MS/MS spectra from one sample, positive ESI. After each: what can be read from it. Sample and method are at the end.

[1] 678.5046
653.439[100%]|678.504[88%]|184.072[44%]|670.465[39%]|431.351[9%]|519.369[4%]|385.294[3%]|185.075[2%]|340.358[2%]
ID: The ion is C36H73NO8P+. Some main peaks are unassigned, so the spectrum may be mixed. Eluted at 325 s.

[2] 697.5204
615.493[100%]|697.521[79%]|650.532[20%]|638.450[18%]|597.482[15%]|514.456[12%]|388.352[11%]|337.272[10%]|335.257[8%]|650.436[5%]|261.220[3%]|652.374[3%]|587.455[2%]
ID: Tentative composition C37H75N2NaO6P+. A better scan would help confirm this. Eluted at 328 s.

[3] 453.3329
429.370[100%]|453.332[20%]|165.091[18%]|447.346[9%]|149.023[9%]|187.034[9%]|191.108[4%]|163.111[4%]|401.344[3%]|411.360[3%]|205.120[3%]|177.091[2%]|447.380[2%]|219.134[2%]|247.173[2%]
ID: Tentative composition C28H46NaO3+. Another ion of the same compound would help confirm this. Some main peaks are unassigned, so the spectrum may be mixed. Eluted at 331 s.

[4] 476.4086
429.371[100%] "C29H49O2+ loss of CH5NO"|431.352[77%] "C28H47O3+ loss of C2H7N"|430.375[48%]|453.331[36%]|432.360[14%] "C28H48O3+•"|167.070[14%] "C9H11O3+"|448.348[11%]|165.091[9%] "C10H13O2+"|465.396[8%]|187.035[8%]|149.025[8%]|476.411[8%] "C30H54NO3+ precursor"|463.378[7%]|219.137[7%] "C14H19O2+"|445.373[7%]|447.348[5%]|166.062[5%]|447.371[4%]
ID: Tentative composition C30H54NO3+. Confidence 0.59. Eluted at 332 s.

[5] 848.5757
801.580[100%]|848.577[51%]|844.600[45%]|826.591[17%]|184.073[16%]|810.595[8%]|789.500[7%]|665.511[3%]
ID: Tentative composition C46H84NNaO9P+. A better scan would help confirm this. Eluted at 333 s.

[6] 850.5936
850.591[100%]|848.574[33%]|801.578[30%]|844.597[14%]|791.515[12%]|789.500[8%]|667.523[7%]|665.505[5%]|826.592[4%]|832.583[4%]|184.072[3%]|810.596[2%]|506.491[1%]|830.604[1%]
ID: Tentative composition C48H85NO9P+. Eluted at 333 s.

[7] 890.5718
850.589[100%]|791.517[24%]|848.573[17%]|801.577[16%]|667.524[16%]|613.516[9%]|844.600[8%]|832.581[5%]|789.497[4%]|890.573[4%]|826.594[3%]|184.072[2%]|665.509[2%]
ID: Tentative composition C46H85NO13P+. A better scan would help confirm this. Some main peaks are unassigned, so the spectrum may be mixed. Eluted at 333 s.

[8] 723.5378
721.580[100%]|711.537[82%]|723.538[80%] "C39H77N2NaO6P+ precursor"|184.072[35%]|652.465[26%] "C35H68NNaO6P+ loss of C4H9N"|664.465[21%] "C36H68NNaO6P+ loss of C3H9N"|528.472[16%] "C33H63NNaO2+"|655.487[12%]|540.473[12%] "C34H63NNaO2+"|369.349[4%]|185.075[3%]
ID: The ion is C39H77N2NaO6P+. A better scan would help confirm this. Confidence 0.93. Eluted at 340 s.

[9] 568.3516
551.326[100%] "C34H48O4P+ loss of NH3"|439.202[53%] "C26H32O4P+"|495.263[39%] "C30H40O4P+ loss of C4H11N"|383.140[17%] "C22H24O4P+"|327.076[9%] "C18H16O4P+"|568.352[7%] "C34H51NO4P+ precursor"
ID: Ion C34H51NO4P+, likely [M+NH4]+ of C34H47O4P; structure open. Confidence 0.90. Eluted at 341 s.
Chance of each structure for C34H47O4P [M+NH4]+: 22% bis(2,4-ditert-butylphenyl) phenyl phosphate, CC(C)(C)c1ccc(OP(=O)(Oc2ccccc2)Oc2ccc(C(C)(C)C)cc2C(C)(C)C)c(C(C)(C)C)c1 | 12% CC(C)(C)c1ccc(OP(=O)(Oc2ccc(C(C)(C)C)cc2)Oc2ccc(C(C)(C)C)cc2C(C)(C)C)cc1 (in silico) | 66% something else

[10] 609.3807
551.327[100%] "C34H48O4P+ loss of C2H6N2"|439.202[68%] "C26H32O4P+"|495.265[47%] "C30H40O4P+"|383.140[22%] "C22H24O4P+"|609.380[20%] "C36H54N2O4P+ precursor"|327.077[13%]|59.063[8%]|568.351[7%]
ID: Tentative composition C36H54N2O4P+. Another ion of the same compound would help confirm this. Confidence 0.87. Eluted at 342 s.

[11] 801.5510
801.549[100%] "C48H73N4O6+ precursor"|219.174[75%] "C15H23O+"|784.522[43%] "C48H70N3O6+ loss of NH3"|728.461[8%] "C44H62N3O6+ loss of C4H11N"|220.141[6%]|184.073[5%]|220.257[4%]|203.143[4%] "C14H19O+"|719.565[4%]|798.984[4%]|219.793[3%]|220.038[3%]|220.021[3%]|219.923[2%]|219.808[2%]|566.357[2%]|672.398[2%]
ID: [M+NH4]+ of C48H69N3O6; best candidate, uncertain: Irganox 3114, CC(C)(C)c1cc(Cn2c(=O)n(Cc3cc(C(C)(C)C)c(O)c(C(C)(C)C)c3)c(=O)n(Cc3cc(C(C)(C)C)c(O)c(C(C)(C)C)c3)c2=O)cc(C(C)(C)C)c1O. Confidence 0.66. Eluted at 342 s.
Chance of each structure for C48H69N3O6 [M+NH4]+: 66% Irganox 3114, CC(C)(C)c1cc(Cn2c(=O)n(Cc3cc(C(C)(C)C)c(O)c(C(C)(C)C)c3)c(=O)n(Cc3cc(C(C)(C)C)c(O)c(C(C)(C)C)c3)c2=O)cc(C(C)(C)C)c1O | 34% something else

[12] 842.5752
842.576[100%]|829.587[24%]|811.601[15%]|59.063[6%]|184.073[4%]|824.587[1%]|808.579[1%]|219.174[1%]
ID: Tentative composition C50H76N5O6+. Another ion of the same compound would help confirm this. Eluted at 343 s.

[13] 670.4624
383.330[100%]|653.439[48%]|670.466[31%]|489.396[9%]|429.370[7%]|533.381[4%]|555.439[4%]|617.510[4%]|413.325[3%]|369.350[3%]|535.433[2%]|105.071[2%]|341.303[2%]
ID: Losses from the precursor: NH3 to 653.439. Ranked ion formulas (unconfirmed): C35H64N3O9+ (score 0.50, explains 93%); C40H64NO7+ (score 0.22, explains 90%). The first would be C35H60N2O9 as [M+NH4]+. If C35H64N3O9+: fragment formulas: 653.439 C35H61N2O9+, 383.330 C27H43O+. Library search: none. Eluted at 346 s.

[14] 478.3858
478.387[100%] "C29H52NO4+ precursor"|88.113[71%] "C5H14N+"|461.362[27%] "C29H49O4+ loss of NH3"|149.022[6%] "C8H5O3+"|461.286[2%]|57.071[2%]|433.353[2%]|401.233[2%]|373.240[2%]|289.179[2%]
ID: Tentative composition C29H52NO4+. Confidence 0.73. Eluted at 351 s.

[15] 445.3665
445.367[100%] "C29H49O3+ precursor"|139.075[23%] "C8H11O2+"|307.298[11%] "C21H39O+"|427.351[9%]|417.373[9%] "C28H49O2+ loss of CO"|203.127[9%]|289.288[7%] "C21H37+"|165.090[7%] "C10H13O2+"|163.146[5%]|204.130[5%]|149.132[5%] "C11H17+"|428.387[5%]|193.084[5%]|135.119[4%]|385.348[4%] "C27H45O+ loss of C2H4O2"|177.162[3%]|151.077[3%]|139.112[3%] "C9H15O+"
ID: The ion is C29H49O3+. A better scan would help confirm this. Confidence 0.96. Eluted at 353 s.
Chance of each structure for C29H48O3 [M+H]+: 7% CC(=CCC1=C(C)C(=O)C2(C)OC2(C)C1=O)CCCC(C)CCCC(C)CCCC(C)C | 3% Cc1c(C)c2c(c(C=O)c1O)CCC(C)(CCCC(C)CCCC(C)CCCC(C)C)O2 | 90% something else

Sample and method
Source: Homo sapiens
Study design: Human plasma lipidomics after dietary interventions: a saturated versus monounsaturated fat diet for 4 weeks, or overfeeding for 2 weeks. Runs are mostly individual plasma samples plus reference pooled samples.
Sample: material: plasma
Data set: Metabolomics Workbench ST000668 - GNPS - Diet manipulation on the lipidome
